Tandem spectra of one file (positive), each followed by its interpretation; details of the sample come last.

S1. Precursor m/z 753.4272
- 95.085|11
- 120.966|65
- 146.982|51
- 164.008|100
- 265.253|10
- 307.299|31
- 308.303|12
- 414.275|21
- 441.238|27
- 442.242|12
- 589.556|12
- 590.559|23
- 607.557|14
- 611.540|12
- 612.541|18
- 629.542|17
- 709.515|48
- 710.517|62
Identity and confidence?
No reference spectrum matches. No formula scored well. Low-mass fragments fit 95.085 C7H11+. RT = 3720 s

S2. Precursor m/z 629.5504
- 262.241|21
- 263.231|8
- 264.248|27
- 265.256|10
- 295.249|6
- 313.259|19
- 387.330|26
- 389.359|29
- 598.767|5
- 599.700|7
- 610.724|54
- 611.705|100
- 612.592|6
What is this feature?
Ion formula probably C41H73O4+. Much of the strong signal is not assigned to this ion. RT = 3716 s

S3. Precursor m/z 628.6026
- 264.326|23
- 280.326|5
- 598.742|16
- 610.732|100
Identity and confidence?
Ion formula C42H78NO2+; adduct and structure open. A better scan would help confirm this. Much of the strong signal is not assigned to this ion. RT = 3727 s

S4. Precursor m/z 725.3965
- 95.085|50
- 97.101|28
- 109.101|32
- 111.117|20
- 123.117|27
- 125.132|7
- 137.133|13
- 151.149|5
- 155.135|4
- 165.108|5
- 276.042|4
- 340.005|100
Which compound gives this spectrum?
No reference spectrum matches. No formula scored well. Low-mass fragments fit 151.149 C11H19+, 137.133 C10H17+, 125.132 C9H17+, 123.117 C9H15+, 111.117 C8H15+, 109.101 C8H13+, 97.101 C7H13+, 95.085 C7H11+. RT = 3732 s

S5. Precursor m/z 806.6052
- 294.333|4
- 392.366|100
- 415.382|39 <C28H49NO+•>
- 420.392|7
- 446.407|23
- 665.724|12
- 788.715|17
Which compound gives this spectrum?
Ion formula C47H85NO7P+; adduct and structure open. Class: Glycerophospholipids. A better scan would help confirm this. RT = 3714 s

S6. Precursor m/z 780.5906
- 361.315|22
- 389.373|16
- 392.332|42 <C28H42N+>
- 420.377|100
- 639.655|6
- 762.689|17
Annotation?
Ion formula probably C45H83NO7P+. A better scan would help confirm this. RT = 3720 s

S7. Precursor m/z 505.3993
- 95.085|100 <C7H11+>
- 97.101|59 <C7H13+>
- 109.101|72 <C8H13+>
- 111.117|41 <C8H15+>
- 116.028|29
- 123.116|69 <C9H15+>
- 137.132|66 <C10H17+>
- 151.148|66 <C11H19+>
- 165.166|35
- 175.000|23
- 188.823|27
- 234.895|32
- 408.665|27
- 446.277|76
- 447.290|53
- 474.751|26
Best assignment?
Ion formula probably C30H53N2O4+. A better scan would help confirm this. RT = 3752 s

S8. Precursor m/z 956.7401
- 252.269|15 <C17H34N+>
- 264.269|100 <C18H34N+>
- 265.272|10
- 282.279|15 <C18H36NO+>
- 614.624|4 <C42H80NO+>
- 616.640|8 <C42H82NO+>
- 632.635|8 <C42H82NO2+>
What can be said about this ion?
A weak lead: Hex2Cer 42:1;O2, C54H103NO13, [M+H-H2O]+. RT = 3745 s

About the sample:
Organism or sample type: Homo sapiens
MS platform: LTQ Orbitrap Velos
Treatment: icMERS-CoV infection
Method: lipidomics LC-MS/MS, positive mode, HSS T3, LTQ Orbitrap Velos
Material: primary lung fibroblasts
Time: 36 h
Dataset: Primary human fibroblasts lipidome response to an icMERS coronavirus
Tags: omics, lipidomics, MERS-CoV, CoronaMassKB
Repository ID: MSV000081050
